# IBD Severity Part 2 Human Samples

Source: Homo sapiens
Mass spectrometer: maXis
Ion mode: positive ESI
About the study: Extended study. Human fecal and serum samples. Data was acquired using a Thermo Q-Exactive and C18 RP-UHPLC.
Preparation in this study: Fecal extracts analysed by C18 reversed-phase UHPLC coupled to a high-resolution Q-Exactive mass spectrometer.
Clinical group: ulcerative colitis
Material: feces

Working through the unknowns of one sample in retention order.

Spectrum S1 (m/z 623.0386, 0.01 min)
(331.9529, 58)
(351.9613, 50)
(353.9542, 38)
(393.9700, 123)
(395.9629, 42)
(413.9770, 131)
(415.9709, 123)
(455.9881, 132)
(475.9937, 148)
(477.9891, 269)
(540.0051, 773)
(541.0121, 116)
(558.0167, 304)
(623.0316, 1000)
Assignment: Reads as inorganic or metal-containing ion. A better scan would help confirm this. (p = 0.78)

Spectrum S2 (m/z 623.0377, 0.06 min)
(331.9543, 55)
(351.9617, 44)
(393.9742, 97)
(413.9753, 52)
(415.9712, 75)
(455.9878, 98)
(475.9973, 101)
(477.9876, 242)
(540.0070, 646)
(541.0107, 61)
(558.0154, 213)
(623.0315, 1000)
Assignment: Reads as inorganic or metal-containing ion. A better scan would help confirm this. (p = 0.78)

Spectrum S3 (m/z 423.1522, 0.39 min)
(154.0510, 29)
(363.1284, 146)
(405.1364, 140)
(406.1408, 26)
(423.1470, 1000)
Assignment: Ion C15H28NaO12+, likely [M+Na]+ of C15H28O12; structure open. A better scan would help confirm this. (p = 0.87).
Annotated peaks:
  405.1364: C15H26NaO11+ (loss of H2O)
  423.1470: C15H28NaO12+ precursor

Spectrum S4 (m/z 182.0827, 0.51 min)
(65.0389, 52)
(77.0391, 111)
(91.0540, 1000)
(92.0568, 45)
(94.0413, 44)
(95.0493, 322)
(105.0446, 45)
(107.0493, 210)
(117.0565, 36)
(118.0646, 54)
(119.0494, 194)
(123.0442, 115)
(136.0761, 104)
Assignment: [M+H]+ of C9H11NO3; best candidate, uncertain: Tyrosine, NC(Cc1ccc(O)cc1)C(=O)O. Likely class: Carboxylic acids and derivatives. (p = 0.63).
Annotated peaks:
  65.0389: C5H5+ (loss of C4H7NO3)
  77.0391: C6H5+ (loss of C3H7NO3)
  91.0540: C7H7+ (loss of C2H5NO3)
  95.0493: C6H7O+ (loss of C3H5NO2)
  107.0493: C7H7O+ (loss of C2H5NO2)
  118.0646: C8H8N+ (loss of CH2O2 + H2O)
  119.0494: C8H7O+ (loss of CH5NO2)
  123.0442: C7H7O2+ (loss of C2H5NO)
  136.0761: C8H10NO+ (loss of CH2O2)
Candidates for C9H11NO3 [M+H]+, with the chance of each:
  Tyrosine, NC(Cc1ccc(O)cc1)C(=O)O, p=0.63
  something else, p=0.37

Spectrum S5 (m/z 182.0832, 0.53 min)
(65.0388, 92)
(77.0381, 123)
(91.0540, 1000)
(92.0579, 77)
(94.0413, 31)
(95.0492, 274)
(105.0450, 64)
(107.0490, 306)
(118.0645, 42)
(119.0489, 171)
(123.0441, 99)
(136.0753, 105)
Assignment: [M+H]+ of C9H11NO3; best candidate, uncertain: Tyrosine, NC(Cc1ccc(O)cc1)C(=O)O. Likely class: Carboxylic acids and derivatives. (p = 0.63).
Annotated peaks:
  65.0388: C5H5+ (loss of C4H7NO3)
  77.0381: C6H5+ (loss of C3H7NO3)
  91.0540: C7H7+ (loss of C2H5NO3)
  95.0492: C6H7O+ (loss of C3H5NO2)
  107.0490: C7H7O+ (loss of C2H5NO2)
  118.0645: C8H8N+ (loss of CH2O2 + H2O)
  119.0489: C8H7O+ (loss of CH5NO2)
  123.0441: C7H7O2+ (loss of C2H5NO)
  136.0753: C8H10NO+ (loss of CH2O2)
Candidates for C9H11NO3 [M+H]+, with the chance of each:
  Tyrosine, NC(Cc1ccc(O)cc1)C(=O)O, p=0.63
  something else, p=0.37

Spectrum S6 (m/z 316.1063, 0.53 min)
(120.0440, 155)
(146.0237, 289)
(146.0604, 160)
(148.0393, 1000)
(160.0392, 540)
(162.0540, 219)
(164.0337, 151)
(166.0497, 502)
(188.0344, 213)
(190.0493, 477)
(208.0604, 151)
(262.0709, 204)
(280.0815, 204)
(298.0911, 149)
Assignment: Reads as calcium adduct ion (CaC12H22NO6+). (p = 0.64)

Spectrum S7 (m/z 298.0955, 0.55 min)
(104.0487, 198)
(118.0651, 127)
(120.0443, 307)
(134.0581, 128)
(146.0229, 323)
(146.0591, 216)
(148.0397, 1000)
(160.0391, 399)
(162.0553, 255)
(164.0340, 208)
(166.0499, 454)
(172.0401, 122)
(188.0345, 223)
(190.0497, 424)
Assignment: Reads as calcium adduct ion (CaC12H20NO5+). (p = 0.56)

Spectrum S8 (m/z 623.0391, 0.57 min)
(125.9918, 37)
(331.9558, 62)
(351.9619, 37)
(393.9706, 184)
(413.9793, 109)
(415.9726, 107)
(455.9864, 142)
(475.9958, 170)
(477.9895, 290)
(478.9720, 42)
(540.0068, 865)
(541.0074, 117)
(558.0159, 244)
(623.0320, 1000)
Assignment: Reads as inorganic or metal-containing ion. A better scan would help confirm this. (p = 0.78)

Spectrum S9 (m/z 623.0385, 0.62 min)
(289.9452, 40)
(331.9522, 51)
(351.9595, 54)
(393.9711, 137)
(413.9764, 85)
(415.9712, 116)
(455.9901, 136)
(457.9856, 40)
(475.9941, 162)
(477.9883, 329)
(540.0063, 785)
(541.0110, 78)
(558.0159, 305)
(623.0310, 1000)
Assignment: Reads as inorganic or metal-containing ion. A better scan would help confirm this. (p = 0.77)

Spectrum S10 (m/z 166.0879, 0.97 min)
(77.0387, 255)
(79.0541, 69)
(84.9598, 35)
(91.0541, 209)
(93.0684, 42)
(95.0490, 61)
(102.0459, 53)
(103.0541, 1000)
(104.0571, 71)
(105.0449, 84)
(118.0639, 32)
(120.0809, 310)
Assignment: [M+H]+ of C9H11NO2; best candidate, uncertain: Phenylalanine, NC(Cc1ccccc1)C(=O)O. (p = 0.68).
Annotated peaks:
  77.0387: C6H5+ (loss of C3H7NO2)
  79.0541: C6H7+ (loss of C3H5NO2)
  91.0541: C7H7+ (loss of C2H5NO2)
  93.0684: C7H9+ (loss of C2H3NO2)
  95.0490: C6H7O+ (loss of C3H5NO)
  103.0541: C8H7+ (loss of CH5NO2)
  120.0809: C8H10N+ (loss of CH2O2)
Candidates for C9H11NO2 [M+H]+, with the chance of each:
  Phenylalanine, NC(Cc1ccccc1)C(=O)O, p=0.68
  something else, p=0.32

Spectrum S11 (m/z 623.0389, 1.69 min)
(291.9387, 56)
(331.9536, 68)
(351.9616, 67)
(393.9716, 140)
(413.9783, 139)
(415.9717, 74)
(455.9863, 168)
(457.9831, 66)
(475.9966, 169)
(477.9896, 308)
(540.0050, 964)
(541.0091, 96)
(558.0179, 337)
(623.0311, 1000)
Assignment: Reads as inorganic or metal-containing ion. A better scan would help confirm this. (p = 0.78)

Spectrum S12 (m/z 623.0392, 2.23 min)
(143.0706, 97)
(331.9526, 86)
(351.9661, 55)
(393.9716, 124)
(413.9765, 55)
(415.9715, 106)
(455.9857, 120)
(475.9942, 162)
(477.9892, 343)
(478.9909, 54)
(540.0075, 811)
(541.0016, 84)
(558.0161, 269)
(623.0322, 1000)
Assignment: Reads as inorganic or metal-containing ion. A better scan would help confirm this. (p = 0.78)

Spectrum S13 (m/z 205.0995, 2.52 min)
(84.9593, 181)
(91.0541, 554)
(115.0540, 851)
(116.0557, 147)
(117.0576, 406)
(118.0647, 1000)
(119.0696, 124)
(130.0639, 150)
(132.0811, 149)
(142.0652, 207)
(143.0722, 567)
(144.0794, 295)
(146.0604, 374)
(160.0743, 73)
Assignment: [M+H]+ of C11H12N2O2; best candidate, uncertain: Tryptophan, NC(Cc1c[nH]c2ccccc12)C(=O)O. (p = 0.51).
Annotated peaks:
  91.0541: C7H7+ (loss of C4H6N2O2)
  115.0540: C9H7+ (loss of C2H6N2O2)
  118.0647: C8H8N+ (loss of C3H5NO2)
  130.0639: C9H8N+ (loss of C2H5NO2)
  132.0811: C9H10N+ (loss of C2H3NO2)
  142.0652: C10H8N+ (loss of CH5NO2)
  144.0794: C10H10N+ (loss of CH3NO2)
  146.0604: C9H8NO+ (loss of C2H5NO)
  160.0743: C10H10NO+ (loss of CH3NO)
Candidates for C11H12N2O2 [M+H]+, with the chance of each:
  Tryptophan, NC(Cc1c[nH]c2ccccc12)C(=O)O, p=0.51
  something else, p=0.49

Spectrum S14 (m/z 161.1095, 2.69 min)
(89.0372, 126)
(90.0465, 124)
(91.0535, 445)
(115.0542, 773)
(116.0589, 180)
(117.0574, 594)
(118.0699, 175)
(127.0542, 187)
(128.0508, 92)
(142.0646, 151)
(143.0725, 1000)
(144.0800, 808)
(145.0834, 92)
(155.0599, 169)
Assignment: [M+H]+ of C10H12N2, probably Tryptamine, NCCc1c[nH]c2ccccc12. Likely class: Indoles and derivatives. A better scan would help confirm this. (p = 0.76).
Annotated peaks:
  89.0372: C7H5+ (loss of C3H8N2)
  91.0535: C7H7+ (loss of C3H6N2)
  115.0542: C9H7+ (loss of CH6N2)
  144.0800: C10H10N+ (loss of NH3)
Candidates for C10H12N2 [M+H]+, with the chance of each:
  Tryptamine, NCCc1c[nH]c2ccccc12, p=0.76
  something else, p=0.24

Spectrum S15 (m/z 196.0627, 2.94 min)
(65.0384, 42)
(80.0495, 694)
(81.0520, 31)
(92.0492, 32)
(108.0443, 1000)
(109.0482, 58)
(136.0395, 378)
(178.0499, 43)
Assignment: Ion formula probably C9H10NO4+. This ion alone may not settle the call. (p = 0.64).
Annotated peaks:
  65.0384: C5H5+ (loss of C4H5NO4)
  80.0495: C5H6N+ (loss of C4H4O4)
  108.0443: C6H6NO+ (loss of C3H4O3)
  136.0395: C7H6NO2+ (loss of C2H4O2)
  178.0499: C9H8NO3+ (loss of H2O)
